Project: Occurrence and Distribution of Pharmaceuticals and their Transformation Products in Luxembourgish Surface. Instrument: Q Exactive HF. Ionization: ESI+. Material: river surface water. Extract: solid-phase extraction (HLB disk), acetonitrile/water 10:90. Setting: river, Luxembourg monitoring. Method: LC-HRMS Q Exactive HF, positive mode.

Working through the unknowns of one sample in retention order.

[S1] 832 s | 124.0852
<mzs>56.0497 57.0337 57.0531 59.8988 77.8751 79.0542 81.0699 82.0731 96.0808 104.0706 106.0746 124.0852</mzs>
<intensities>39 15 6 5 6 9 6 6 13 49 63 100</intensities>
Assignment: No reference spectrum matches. No confident formula. Neutral losses: H2O to 106.0746. Small ions: 96.0808 C6H10N+, 79.0542 C6H7+, 56.0497 C3H6N+.

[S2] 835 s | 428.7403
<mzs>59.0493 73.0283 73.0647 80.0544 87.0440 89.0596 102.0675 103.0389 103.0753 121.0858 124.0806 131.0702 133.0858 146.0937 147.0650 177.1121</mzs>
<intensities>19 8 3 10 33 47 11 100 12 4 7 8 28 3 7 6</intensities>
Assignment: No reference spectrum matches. No confident formula. Small ions: 103.0389 C4H7O3+, 89.0596 C4H9O2+, 87.0440 C4H7O2+. Often a marker: 89.0596 (polyethylene glycol unit); isomers are possible.

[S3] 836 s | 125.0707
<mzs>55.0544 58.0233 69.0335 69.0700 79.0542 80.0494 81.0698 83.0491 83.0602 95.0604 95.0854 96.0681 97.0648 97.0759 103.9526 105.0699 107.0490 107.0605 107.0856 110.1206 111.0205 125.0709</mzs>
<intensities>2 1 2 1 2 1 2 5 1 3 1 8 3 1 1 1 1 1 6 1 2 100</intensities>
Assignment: C6H9N2O+; most likely C6H8N2O as [M+H]+. No structure assigned. (p = 0.85).
Candidates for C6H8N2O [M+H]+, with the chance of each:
  23% Cn1cnc(CC=O)c1
  7% 2-(3-methylimidazol-4-yl)acetaldehyde, Cn1cncc1CC=O
  70% something else

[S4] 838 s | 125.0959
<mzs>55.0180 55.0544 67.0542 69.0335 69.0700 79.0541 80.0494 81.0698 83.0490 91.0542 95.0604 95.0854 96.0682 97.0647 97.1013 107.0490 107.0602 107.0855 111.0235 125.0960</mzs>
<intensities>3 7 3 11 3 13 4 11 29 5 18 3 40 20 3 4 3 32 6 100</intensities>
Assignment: Ion formula C8H13O+; adduct and structure open. (p = 1.00)

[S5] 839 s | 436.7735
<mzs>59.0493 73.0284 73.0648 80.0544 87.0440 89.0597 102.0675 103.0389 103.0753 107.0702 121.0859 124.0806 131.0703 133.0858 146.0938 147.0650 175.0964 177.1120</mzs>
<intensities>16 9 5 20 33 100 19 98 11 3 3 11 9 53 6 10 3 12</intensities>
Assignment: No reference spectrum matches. No confident formula. Small ions: 133.0858 C6H13O3+, 103.0389 C4H7O3+, 89.0597 C4H9O2+. Often a marker: 133.0858 (polyethylene glycol unit), 89.0597 (polyethylene glycol unit); isomers are possible.

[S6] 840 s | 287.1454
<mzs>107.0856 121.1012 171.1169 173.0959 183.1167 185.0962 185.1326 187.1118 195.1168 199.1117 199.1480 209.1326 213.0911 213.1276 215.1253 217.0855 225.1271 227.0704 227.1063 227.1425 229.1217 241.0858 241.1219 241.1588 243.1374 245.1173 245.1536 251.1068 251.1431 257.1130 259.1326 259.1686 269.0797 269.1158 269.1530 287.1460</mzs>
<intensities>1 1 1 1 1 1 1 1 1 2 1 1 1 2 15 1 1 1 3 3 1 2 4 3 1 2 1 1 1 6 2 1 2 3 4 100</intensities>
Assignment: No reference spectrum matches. No confident formula. Small ions: 171.1169 C13H15+, 121.1012 C9H13+, 107.0856 C8H11+.

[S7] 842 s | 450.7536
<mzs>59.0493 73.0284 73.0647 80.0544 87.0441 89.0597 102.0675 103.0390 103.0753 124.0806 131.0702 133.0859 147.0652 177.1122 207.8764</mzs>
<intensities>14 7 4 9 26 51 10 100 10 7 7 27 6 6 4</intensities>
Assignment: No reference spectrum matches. No confident formula. Small ions: 133.0859 C6H13O3+, 103.0390 C4H7O3+, 89.0597 C4H9O2+. Often a marker: 133.0859 (polyethylene glycol unit), 89.0597 (polyethylene glycol unit); isomers are possible.

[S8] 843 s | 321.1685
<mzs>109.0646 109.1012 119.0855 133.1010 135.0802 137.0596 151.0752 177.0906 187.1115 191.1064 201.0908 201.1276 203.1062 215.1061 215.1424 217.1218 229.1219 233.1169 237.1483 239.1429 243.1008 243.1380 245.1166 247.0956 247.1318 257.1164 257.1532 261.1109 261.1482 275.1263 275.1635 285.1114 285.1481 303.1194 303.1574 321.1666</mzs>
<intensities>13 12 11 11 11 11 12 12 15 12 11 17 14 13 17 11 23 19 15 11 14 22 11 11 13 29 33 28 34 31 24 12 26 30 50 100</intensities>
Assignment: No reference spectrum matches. No confident formula. Neutral losses: H2O to 303.1574, C2H6O to 275.1263, C2H4O2 to 261.1482, CH2O2 + H2O to 257.1532. Small ions: 119.0855 C9H11+, 109.1012 C8H13+, 109.0646 C7H9O+.

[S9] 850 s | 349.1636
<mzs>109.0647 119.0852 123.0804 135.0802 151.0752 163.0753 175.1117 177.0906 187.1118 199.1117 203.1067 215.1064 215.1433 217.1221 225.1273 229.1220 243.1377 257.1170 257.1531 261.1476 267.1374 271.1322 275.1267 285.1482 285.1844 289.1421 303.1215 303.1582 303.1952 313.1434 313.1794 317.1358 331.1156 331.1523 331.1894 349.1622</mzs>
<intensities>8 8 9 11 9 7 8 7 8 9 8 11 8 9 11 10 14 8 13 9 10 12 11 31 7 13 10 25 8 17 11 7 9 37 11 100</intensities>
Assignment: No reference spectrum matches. No confident formula. Neutral losses: H2O to 331.1523, 2 H2O to 313.1434, CH2O2 to 303.1582, CH2O2 + H2O to 285.1482. Small ions: 135.0802 C9H11O+, 123.0804 C8H11O+, 109.0647 C7H9O+.

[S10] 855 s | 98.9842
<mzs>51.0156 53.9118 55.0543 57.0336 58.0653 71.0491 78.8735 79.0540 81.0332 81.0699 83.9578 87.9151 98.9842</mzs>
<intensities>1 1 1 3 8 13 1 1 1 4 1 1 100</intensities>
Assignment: Ion formula H4O4P+; adduct and structure open. Possibly formed in the source.

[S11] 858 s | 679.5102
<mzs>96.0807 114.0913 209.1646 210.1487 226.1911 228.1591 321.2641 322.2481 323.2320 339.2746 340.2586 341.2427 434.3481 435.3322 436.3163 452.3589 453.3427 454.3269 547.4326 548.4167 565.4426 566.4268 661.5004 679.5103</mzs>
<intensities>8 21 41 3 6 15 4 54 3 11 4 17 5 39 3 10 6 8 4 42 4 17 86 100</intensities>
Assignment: Best ion formula, uncertain: C36H67N6O6+. (p = 0.81)

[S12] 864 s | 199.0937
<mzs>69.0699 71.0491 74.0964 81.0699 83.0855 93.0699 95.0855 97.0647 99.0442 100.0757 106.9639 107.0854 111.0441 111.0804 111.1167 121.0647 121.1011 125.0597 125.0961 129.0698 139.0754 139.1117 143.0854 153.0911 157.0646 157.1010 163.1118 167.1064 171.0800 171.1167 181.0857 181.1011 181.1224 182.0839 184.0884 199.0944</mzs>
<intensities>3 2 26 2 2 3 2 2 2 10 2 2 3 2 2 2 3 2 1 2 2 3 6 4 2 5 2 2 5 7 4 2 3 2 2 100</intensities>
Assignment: Ion formula C8H16NaO4+; adduct and structure open. Another ion of the same compound would help confirm this.

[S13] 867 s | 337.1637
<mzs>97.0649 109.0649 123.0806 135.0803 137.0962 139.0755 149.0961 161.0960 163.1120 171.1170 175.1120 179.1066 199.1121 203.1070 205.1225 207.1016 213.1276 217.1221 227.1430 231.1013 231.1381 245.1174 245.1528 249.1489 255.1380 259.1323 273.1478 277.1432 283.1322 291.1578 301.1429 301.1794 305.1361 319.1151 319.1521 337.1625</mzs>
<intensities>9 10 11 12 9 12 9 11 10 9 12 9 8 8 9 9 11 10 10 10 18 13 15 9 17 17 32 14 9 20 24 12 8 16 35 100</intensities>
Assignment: C18H25O6+; most likely C18H24O6 as [M+H]+. No structure assigned. (p = 0.91)

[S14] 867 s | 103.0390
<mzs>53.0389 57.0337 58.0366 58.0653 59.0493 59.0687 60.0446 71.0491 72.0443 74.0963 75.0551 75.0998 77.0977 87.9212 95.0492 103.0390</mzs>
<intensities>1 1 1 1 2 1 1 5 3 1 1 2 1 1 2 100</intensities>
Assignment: Fragment formulas: 59.0493 C3H7O+, 57.0337 C3H5O+. C4H7O3+; most likely C4H6O3 as [M+H]+. No structure assigned.

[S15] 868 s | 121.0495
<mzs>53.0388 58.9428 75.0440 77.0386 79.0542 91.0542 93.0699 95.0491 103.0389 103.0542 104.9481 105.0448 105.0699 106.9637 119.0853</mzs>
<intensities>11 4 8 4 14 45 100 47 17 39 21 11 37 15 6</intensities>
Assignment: C4H9O4+; most likely C4H8O4 as [M+H]+. No structure assigned.

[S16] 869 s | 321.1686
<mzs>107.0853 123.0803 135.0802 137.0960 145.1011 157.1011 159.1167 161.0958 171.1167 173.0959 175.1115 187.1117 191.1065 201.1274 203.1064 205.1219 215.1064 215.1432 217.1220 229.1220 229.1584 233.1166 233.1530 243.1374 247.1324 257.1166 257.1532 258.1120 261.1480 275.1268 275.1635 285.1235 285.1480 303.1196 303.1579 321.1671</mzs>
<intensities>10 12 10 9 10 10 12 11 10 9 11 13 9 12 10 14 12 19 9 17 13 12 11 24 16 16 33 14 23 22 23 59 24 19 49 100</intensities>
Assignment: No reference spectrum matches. No confident formula. Neutral losses: H2O to 303.1579, 2 H2O to 285.1480, C2H4O2 to 261.1480, CH2O2 + H2O to 257.1532. Small ions: 159.1167 C12H15+, 123.0803 C8H11O+, 107.0853 C8H11+.
